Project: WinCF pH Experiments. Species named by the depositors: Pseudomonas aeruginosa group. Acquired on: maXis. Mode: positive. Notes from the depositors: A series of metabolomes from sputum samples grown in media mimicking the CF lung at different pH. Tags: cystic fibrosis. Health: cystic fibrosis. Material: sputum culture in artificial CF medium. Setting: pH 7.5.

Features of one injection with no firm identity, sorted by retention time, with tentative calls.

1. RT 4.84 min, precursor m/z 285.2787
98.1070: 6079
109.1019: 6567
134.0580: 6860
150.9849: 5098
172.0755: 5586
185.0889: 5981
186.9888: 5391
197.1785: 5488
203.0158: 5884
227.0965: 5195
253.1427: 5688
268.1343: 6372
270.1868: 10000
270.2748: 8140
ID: Best ion formula, uncertain: C18H37O2+. Much of the strong signal is not assigned to this ion.

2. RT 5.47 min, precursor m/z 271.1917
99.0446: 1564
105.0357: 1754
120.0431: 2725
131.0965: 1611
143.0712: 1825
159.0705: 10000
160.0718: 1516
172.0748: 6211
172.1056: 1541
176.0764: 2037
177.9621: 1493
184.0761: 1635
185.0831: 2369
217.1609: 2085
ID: Losses from the precursor: 3 H2O to 217.1609. Low-mass fragments fit 99.0446 C5H7O2+. Formula: undetermined. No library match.

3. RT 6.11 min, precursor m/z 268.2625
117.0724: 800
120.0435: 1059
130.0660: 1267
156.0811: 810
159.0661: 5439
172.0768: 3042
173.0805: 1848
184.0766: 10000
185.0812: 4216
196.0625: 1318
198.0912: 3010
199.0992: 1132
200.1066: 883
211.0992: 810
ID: Formula: undetermined. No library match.
